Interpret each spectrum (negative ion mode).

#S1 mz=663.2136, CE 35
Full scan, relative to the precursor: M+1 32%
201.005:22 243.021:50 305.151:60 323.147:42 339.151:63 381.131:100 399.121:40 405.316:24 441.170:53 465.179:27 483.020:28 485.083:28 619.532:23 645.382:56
The ion is C28H39O18-. This scan alone may not settle the call. Some main peaks are unassigned, so the spectrum may be mixed. It comes off at 34.3 min.

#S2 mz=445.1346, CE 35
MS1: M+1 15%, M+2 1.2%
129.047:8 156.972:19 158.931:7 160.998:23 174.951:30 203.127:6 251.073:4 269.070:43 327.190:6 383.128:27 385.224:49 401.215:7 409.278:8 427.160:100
The ion is C19H25O12-. This scan alone may not settle the call. Some main peaks are unassigned, so the spectrum may be mixed. It comes off at 34.3 min.

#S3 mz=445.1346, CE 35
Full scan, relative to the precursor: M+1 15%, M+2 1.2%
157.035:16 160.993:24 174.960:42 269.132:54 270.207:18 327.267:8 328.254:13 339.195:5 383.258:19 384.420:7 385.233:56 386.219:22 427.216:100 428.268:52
The ion is C19H25O12-. This scan alone may not settle the call. Some main peaks are unassigned, so the spectrum may be mixed. It comes off at 34.3 min.

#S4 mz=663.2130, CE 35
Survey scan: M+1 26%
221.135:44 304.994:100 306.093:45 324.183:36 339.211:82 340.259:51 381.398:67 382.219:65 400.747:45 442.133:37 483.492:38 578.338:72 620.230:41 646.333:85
The ion is C28H39O18-. This scan alone may not settle the call. Some main peaks are unassigned, so the spectrum may be mixed. It comes off at 34.3 min.

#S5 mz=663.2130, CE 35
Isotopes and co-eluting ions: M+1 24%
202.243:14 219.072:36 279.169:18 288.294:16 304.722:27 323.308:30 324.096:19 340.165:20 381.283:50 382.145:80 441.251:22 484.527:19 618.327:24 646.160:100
The ion is C28H39O18-. This scan alone may not settle the call. Some main peaks are unassigned, so the spectrum may be mixed. It comes off at 34.3 min.

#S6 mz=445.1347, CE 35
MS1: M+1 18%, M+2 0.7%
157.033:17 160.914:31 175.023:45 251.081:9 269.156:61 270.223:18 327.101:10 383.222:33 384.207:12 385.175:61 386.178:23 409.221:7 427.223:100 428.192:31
Best ion formula, uncertain: C19H25O12-. Some main peaks are unassigned, so the spectrum may be mixed. It comes off at 34.3 min.

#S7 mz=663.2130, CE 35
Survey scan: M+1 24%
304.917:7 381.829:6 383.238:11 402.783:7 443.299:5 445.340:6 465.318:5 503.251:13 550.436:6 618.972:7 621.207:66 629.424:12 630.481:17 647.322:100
The ion is C28H39O18-. This scan alone may not settle the call. Some main peaks are unassigned, so the spectrum may be mixed. It comes off at 34.4 min.

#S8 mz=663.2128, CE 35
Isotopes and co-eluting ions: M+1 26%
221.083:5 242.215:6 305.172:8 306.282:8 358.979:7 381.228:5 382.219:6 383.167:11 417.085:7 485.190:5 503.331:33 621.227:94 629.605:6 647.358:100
The ion is C28H39O18-. This scan alone may not settle the call. Some main peaks are unassigned, so the spectrum may be mixed. It comes off at 34.4 min.

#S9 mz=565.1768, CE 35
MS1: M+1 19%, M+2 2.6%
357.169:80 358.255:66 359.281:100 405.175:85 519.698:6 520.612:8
The ion is C23H33O16-. This scan alone may not settle the call. Some main peaks are unassigned, so the spectrum may be mixed. It comes off at 34.4 min.

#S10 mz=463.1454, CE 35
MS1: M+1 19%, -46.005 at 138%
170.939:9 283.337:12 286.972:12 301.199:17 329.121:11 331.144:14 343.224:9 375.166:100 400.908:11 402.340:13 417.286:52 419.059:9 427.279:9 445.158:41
Best ion formula, uncertain: C19H27O13-. Another ion of the same compound would help confirm this. Some main peaks are unassigned, so the spectrum may be mixed. It comes off at 34.4 min.

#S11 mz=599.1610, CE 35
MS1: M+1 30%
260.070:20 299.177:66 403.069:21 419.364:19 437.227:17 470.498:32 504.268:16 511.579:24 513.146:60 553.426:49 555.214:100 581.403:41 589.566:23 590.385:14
Best ion formula, uncertain: C26H31O16-. Some main peaks are unassigned, so the spectrum may be mixed. It comes off at 34.5 min.

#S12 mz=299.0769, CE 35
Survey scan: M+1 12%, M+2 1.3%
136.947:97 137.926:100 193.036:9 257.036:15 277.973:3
The ion is C13H15O8-. This scan alone may not settle the call. Some main peaks are unassigned, so the spectrum may be mixed. It comes off at 34.5 min.

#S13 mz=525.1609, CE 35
164.922:5 166.992:34 194.990:16 208.964:6 283.027:3 315.232:8 345.218:7 363.129:100[C15H23O10- loss of C9H6O3] 445.229:3 481.139:3 506.559:3 507.381:7
Best ion formula, uncertain: C24H29O13-. This scan alone may not settle the call. Confidence 0.71. The spectrum may be mixed. It comes off at 34.6 min.

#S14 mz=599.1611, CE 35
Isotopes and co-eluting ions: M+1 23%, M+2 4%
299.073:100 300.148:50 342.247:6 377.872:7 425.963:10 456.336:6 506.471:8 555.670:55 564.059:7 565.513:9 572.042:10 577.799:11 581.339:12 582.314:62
Best ion formula, uncertain: C26H31O16-. Some main peaks are unassigned, so the spectrum may be mixed. It comes off at 34.6 min.

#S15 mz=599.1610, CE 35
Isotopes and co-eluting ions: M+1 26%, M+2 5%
299.165:60[C19H23O3-] 300.172:100[C19H24O3-•] 404.209:5 412.074:5 417.080:5 435.387:6 455.428:8 514.375:13 538.413:8 554.088:9 555.181:22 556.321:49 582.366:46 583.615:7
Best ion formula, uncertain: C26H31O16-. Confidence 0.57. It comes off at 34.6 min.

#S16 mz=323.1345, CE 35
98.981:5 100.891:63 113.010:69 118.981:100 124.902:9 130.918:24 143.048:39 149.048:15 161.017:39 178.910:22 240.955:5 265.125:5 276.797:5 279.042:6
The ion is C13H23O9-. This scan alone may not settle the call. Some main peaks are unassigned, so the spectrum may be mixed. It comes off at 34.6 min.

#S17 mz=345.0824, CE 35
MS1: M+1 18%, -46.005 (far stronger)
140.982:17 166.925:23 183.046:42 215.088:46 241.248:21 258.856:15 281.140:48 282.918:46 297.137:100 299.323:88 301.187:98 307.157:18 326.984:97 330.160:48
Best ion formula, uncertain: C14H17O10-. Another ion of the same compound would help confirm this. Some main peaks are unassigned, so the spectrum may be mixed. It comes off at 34.6 min.

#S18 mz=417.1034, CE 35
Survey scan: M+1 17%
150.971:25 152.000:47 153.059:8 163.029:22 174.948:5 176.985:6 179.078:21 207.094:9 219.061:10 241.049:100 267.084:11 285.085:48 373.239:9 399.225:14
The ion is C17H21O12-. This scan alone may not settle the call. It comes off at 34.7 min.

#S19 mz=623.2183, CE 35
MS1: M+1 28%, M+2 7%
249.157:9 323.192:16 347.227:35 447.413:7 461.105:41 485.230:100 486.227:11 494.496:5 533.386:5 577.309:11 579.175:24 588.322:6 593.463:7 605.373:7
Tentative formulas, best first: C31H35N4O8S- (55% of fragment height). It comes off at 34.7 min.

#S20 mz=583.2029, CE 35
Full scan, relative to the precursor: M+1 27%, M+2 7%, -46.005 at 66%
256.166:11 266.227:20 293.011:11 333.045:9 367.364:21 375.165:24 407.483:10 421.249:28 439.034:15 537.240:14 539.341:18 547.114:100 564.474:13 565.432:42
Best ion formula, uncertain: C27H35O14-. Some main peaks are unassigned, so the spectrum may be mixed. It comes off at 34.7 min.

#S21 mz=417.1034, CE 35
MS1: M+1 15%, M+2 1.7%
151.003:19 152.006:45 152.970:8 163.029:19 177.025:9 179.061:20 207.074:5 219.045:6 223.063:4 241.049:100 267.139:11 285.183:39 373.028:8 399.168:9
The ion is C17H21O12-. This scan alone may not settle the call. Some main peaks are unassigned, so the spectrum may be mixed. It comes off at 34.7 min.

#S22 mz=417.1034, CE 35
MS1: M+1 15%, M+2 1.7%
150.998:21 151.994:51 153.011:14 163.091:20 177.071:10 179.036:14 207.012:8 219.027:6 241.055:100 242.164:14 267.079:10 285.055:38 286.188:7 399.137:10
The ion is C17H21O12-. This scan alone may not settle the call. Some main peaks are unassigned, so the spectrum may be mixed. It comes off at 34.7 min.

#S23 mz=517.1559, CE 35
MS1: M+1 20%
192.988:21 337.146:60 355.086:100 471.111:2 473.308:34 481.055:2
Best ion formula, uncertain: C22H29O14-. This scan alone may not settle the call. It comes off at 34.8 min.

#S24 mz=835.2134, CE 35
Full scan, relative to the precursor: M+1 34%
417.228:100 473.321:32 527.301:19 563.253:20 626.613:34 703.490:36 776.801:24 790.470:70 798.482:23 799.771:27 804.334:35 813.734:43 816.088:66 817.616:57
Best ion formula, uncertain: C34H43O24-. Another ion of the same compound would help confirm this. Some main peaks are unassigned, so the spectrum may be mixed. It comes off at 34.8 min.

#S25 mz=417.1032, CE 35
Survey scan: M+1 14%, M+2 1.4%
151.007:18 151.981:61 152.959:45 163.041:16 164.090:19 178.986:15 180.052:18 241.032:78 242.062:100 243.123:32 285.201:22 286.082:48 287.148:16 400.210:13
The ion is C17H21O12-. This scan alone may not settle the call. Some main peaks are unassigned, so the spectrum may be mixed. It comes off at 34.8 min.

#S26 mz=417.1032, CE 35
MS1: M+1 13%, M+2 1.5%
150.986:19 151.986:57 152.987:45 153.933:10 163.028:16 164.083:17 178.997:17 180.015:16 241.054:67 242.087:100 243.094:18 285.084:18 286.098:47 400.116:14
The ion is C17H21O12-. This scan alone may not settle the call. Some main peaks are unassigned, so the spectrum may be mixed. It comes off at 34.9 min.

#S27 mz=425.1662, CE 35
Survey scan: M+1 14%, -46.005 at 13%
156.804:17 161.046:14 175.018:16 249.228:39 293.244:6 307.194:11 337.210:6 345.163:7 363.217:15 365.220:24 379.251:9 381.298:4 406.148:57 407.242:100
Best ion formula, uncertain: C17H29O12-. This scan alone may not settle the call. Some main peaks are unassigned, so the spectrum may be mixed. It comes off at 35.0 min.

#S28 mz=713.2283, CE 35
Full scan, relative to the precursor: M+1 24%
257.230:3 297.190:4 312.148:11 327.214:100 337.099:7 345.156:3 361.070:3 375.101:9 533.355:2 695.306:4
The ion is C32H41O18-. This scan alone may not settle the call. It comes off at 35.1 min.

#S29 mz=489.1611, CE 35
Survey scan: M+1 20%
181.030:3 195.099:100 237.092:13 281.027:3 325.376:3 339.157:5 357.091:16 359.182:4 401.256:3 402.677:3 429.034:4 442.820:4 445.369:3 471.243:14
Best ion formula, uncertain: C21H29O13-. Some main peaks are unassigned, so the spectrum may be mixed. It comes off at 35.1 min.

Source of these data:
Listed for the study as a whole: Petroselinum crispum, blank sample
Instrument: LTQ-FT (Thermo Fisher Scientific)
Run details: organism: Petroselinum crispum; cultivar: Paramount; treatment: cultivation shelf grown; tissue: root
Dataset: LC-MS analysis of parsley
